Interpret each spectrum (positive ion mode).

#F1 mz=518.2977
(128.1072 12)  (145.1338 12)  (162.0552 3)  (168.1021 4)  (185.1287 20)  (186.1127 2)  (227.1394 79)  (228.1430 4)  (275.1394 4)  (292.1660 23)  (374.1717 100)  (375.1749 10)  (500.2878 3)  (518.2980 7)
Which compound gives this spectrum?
Tentative composition C26H40N5O6+. Retention 4.1 min.
Peak formulas, by exact mass: 518.2980 = precursor | 374.1717 = C19H24N3O5+ (loss of C7H16N2O) | 292.1660 = C15H22N3O3+ | 275.1394 = C15H19N2O3+ | 227.1394 = C11H19N2O3+ | 185.1287 = C9H17N2O2+ | 145.1338 = C7H17N2O+ | 128.1072 = C7H14NO+

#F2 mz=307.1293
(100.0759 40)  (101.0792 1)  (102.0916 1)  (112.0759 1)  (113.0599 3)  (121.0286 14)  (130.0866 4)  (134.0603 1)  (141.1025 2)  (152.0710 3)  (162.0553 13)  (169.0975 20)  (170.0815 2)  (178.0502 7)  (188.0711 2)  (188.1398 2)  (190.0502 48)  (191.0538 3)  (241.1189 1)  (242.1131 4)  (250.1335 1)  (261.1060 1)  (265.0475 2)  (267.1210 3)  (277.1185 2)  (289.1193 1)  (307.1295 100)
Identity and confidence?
Tentative composition C15H19N2O5+. Retention 4.2 min.
Peak formulas, by exact mass: 307.1295 = precursor | 190.0502 = C10H8NO3+ (loss of C5H11NO2) | 178.0502 = C9H8NO3+ (loss of C6H11NO2) | 170.0815 = C8H12NO3+ (loss of C7H7NO2) | 169.0975 = C8H13N2O2+ (loss of C7H6O3) | 162.0553 = C9H8NO2+ (loss of C6H11NO3) | 152.0710 = C8H10NO2+ (loss of C7H9NO3) | 130.0866 = C6H12NO2+ (loss of C9H7NO3) | 121.0286 = C7H5O2+ (loss of C8H14N2O3) | 113.0599 = C6H9O2+ (loss of C9H10N2O3) | 100.0759 = C5H10NO+

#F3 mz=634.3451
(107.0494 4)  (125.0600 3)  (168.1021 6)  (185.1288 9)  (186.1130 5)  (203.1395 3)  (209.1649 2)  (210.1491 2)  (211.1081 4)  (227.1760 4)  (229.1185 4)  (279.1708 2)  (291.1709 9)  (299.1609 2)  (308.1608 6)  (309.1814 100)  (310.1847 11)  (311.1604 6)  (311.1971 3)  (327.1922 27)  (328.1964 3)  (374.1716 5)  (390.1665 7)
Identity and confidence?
Ion C31H48N5O9+, likely [M+H]+ of C31H47N5O9; structure open. Class: Carboxylic acids and derivatives. Retention 4.2 min.
Peak formulas, by exact mass: 390.1665 = C19H24N3O6+ | 374.1716 = C19H24N3O5+ | 327.1922 = C16H27N2O5+ | 311.1604 = C15H23N2O5+ | 309.1814 = C16H25N2O4+ | 308.1608 = C15H22N3O4+ | 291.1709 = C16H23N2O3+ | 211.1081 = C10H15N2O3+ | 186.1130 = C9H16NO3+ | 185.1288 = C9H17N2O2+ | 168.1021 = C9H14NO2+

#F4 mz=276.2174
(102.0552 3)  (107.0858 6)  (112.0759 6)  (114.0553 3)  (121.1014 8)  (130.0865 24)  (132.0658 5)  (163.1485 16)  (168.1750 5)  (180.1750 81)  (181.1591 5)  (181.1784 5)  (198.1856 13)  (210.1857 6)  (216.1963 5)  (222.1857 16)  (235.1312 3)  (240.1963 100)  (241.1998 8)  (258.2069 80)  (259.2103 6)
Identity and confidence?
Tentatively the lipid Cer 14:0;O3 (C14H29NO4, [M+H]+). Retention 4.2 min.
Peak formulas, by exact mass: 258.2069 = C14H28NO3+ (loss of H2O) | 240.1963 = C14H26NO2+ (loss of 2 H2O) | 222.1857 = C14H24NO+ (loss of 3 H2O) | 216.1963 = C12H26NO2+ (loss of C2H4O2) | 210.1857 = C13H24NO+ (loss of CH6O3) | 198.1856 = C12H24NO+ (loss of C2H6O3) | 181.1591 = C12H21O+ (loss of C2H9NO3) | 180.1750 = C12H22N+ (loss of C2H8O4) | 168.1750 = C11H22N+ (loss of C3H8O4) | 163.1485 = C12H19+ (loss of C2H11NO4) | 132.0658 = C5H10NO3+ (loss of C9H20O) | 130.0865 = C6H12NO2+ (loss of C8H18O2) | 121.1014 = C9H13+ (loss of C5H17NO4) | 112.0759 = C6H10NO+ (loss of C8H20O3) | 107.0858 = C8H11+ (loss of C6H19NO4)

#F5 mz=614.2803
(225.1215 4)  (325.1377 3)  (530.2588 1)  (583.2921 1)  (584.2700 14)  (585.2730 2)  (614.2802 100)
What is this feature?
Tentative composition C28H41N5NaO9+. Retention 4.3 min.
Peak formulas, by exact mass: 614.2802 = precursor | 584.2700 = C27H39N5NaO8+ (loss of CH2O) | 225.1215 = C9H18N2NaO3+

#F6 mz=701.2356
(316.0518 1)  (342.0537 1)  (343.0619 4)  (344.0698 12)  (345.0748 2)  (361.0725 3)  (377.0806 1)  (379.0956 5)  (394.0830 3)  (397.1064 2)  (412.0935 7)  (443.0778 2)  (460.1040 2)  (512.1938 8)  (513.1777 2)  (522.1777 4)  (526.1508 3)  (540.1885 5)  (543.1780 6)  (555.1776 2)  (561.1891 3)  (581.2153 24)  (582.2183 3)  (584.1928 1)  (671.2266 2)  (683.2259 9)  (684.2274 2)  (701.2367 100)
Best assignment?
Neutral losses: H2O to 683.2259, CH2O to 671.2266. Tentative formulas, best first: C25H41N4O19+ (score 0.24, explains 97%); C37H37N2O12+ (score 0.10, explains 97%). Retention 4.3 min.

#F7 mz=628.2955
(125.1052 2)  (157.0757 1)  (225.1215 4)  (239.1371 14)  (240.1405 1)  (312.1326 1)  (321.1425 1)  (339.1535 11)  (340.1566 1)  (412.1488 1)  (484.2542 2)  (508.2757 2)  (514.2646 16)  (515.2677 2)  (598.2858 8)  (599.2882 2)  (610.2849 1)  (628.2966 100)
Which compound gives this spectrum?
Ion C29H43N5NaO9+, likely [M+Na]+ of C29H43N5O9; structure open. Another ion of the same compound would help confirm this. Retention 4.3 min.
Peak formulas, by exact mass: 628.2966 = precursor | 598.2858 = C28H41N5NaO8+ (loss of CH2O) | 321.1425 = C14H22N2NaO5+ | 239.1371 = C10H20N2NaO3+ | 225.1215 = C9H18N2NaO3+ | 125.1052 = C5H14N2Na+

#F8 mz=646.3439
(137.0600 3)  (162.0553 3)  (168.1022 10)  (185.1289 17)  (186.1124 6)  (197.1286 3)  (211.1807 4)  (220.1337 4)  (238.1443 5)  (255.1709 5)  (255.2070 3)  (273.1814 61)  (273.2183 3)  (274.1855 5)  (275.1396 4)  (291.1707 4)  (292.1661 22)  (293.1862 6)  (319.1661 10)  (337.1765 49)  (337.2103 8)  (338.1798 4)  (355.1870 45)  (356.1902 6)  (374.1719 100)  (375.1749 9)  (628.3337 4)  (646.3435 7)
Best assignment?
No confident match or formula. Retention 4.4 min.

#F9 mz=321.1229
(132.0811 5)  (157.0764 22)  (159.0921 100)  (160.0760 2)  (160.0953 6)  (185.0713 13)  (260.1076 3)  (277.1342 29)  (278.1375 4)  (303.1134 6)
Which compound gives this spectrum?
Ion C19H17N2O3+, likely [M+H]+ of C19H16N2O3; structure open. Retention 4.4 min.
Peak formulas, by exact mass: 303.1134 = C19H15N2O2+ (loss of H2O) | 277.1342 = C18H17N2O+ (loss of CO2) | 185.0713 = C11H9N2O+ (loss of C8H8O2) | 159.0921 = C10H11N2+ (loss of C9H6O3) | 157.0764 = C10H9N2+ (loss of C9H8O3) | 132.0811 = C9H10N+ (loss of C10H7NO3)

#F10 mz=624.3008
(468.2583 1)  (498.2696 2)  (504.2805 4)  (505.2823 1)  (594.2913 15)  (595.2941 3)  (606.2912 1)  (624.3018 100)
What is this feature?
Ion C30H43N5NaO8+, likely [M+Na]+ of C30H43N5O8; structure open. Another ion of the same compound would help confirm this. Retention 4.4 min.
Peak formulas, by exact mass: 624.3018 = precursor | 606.2912 = C30H41N5NaO7+ (loss of H2O) | 594.2913 = C29H41N5NaO7+ (loss of CH2O)

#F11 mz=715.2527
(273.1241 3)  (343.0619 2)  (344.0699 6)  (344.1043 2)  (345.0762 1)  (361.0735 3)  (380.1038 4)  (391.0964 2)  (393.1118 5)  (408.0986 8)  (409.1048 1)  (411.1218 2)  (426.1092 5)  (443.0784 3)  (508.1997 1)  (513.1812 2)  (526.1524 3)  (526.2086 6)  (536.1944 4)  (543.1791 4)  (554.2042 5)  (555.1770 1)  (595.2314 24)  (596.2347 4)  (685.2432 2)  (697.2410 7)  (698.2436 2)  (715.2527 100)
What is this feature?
Neutral losses: H2O to 697.2410. Tentative formulas, best first: C29H44N2NaO17+ (score 0.10, explains 100%). Retention 4.5 min.

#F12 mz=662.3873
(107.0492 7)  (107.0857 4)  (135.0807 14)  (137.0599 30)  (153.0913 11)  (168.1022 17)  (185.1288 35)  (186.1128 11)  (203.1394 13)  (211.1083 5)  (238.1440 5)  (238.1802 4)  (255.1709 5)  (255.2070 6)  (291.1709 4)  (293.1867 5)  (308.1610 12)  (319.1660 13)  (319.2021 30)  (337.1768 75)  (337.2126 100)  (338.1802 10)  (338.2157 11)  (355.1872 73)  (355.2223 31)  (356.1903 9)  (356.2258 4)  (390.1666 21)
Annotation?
Small ions: 135.0807 C9H11O+, 107.0492 C7H7O+. Retention 4.5 min.

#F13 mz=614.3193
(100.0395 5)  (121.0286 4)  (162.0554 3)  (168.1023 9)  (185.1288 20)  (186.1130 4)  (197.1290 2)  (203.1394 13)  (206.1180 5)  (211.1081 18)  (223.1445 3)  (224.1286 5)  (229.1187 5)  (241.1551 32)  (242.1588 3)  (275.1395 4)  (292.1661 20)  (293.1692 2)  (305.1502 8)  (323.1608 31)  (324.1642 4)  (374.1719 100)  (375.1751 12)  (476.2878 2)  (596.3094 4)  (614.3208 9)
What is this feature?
Small ions: 100.0395 C4H6NO2+. Retention 4.5 min.

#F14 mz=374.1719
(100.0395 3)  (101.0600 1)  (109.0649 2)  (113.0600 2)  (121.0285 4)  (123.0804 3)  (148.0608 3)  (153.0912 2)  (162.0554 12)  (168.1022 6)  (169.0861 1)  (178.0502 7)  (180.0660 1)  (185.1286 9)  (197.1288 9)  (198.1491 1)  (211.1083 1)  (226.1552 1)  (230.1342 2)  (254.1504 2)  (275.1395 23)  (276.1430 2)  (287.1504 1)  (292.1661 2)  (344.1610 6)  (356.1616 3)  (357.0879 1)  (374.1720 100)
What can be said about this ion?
Ion C19H24N3O5+, likely [M+H]+ of C19H23N3O5; structure open. Retention 4.5 min.
Peak formulas, by exact mass: 374.1720 = precursor | 356.1616 = C19H22N3O4+ (loss of H2O) | 344.1610 = C18H22N3O4+ (loss of CH2O) | 292.1661 = C15H22N3O3+ (loss of C4H2O2) | 275.1395 = C15H19N2O3+ (loss of C4H5NO2) | 254.1504 = C12H20N3O3+ (loss of C7H4O2) | 226.1552 = C11H20N3O2+ (loss of C8H4O3) | 211.1083 = C10H15N2O3+ (loss of C9H9NO2) | 198.1491 = C11H20NO2+ (loss of C8H4N2O3) | 197.1288 = C10H17N2O2+ (loss of C9H7NO3) | 185.1286 = C9H17N2O2+ (loss of C10H7NO3) | 180.0660 = C9H10NO3+ (loss of C10H14N2O2) | 178.0502 = C9H8NO3+ (loss of C10H16N2O2) | 169.0861 = C9H13O3+ | 168.1022 = C9H14NO2+ | 162.0554 = C9H8NO2+ | 153.0912 = C9H13O2+ | 148.0608 = C5H10NO4+ | 123.0804 = C8H11O+ | 121.0285 = C7H5O2+ | 113.0600 = C6H9O2+ | 109.0649 = C7H9O+ | 101.0600 = C5H9O2+ | 100.0395 = C4H6NO2+

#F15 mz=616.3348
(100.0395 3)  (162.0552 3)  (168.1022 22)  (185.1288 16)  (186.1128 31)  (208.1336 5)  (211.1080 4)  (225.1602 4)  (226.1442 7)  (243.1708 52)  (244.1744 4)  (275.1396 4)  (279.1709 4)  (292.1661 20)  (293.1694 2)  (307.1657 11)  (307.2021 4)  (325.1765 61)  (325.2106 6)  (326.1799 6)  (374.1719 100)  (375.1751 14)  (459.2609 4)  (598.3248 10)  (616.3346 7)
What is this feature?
Tentative composition C31H46N5O8+. Another ion of the same compound would help confirm this. Retention 4.6 min.
Peak formulas, by exact mass: 616.3346 = precursor | 598.3248 = C31H44N5O7+ (loss of H2O) | 459.2609 = C24H35N4O5+ (loss of C7H11NO3) | 374.1719 = C19H24N3O5+ | 325.1765 = C16H25N2O5+ | 307.1657 = C16H23N2O4+ | 292.1661 = C15H22N3O3+ | 275.1396 = C15H19N2O3+ | 243.1708 = C12H23N2O3+ | 226.1442 = C12H20NO3+ | 211.1080 = C10H15N2O3+ | 208.1336 = C12H18NO2+ | 186.1128 = C9H16NO3+ | 185.1288 = C9H17N2O2+ | 168.1022 = C9H14NO2+

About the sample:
Organism or sample type: Streptomyces sp.
MS platform: Q Exactive
Preparation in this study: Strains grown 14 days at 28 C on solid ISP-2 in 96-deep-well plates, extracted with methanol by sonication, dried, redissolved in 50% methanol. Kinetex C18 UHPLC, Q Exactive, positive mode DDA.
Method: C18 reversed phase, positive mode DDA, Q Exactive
Material: culture extract
Medium: ISP-2 agar
Extract: methanol
Time: 14 days
Project: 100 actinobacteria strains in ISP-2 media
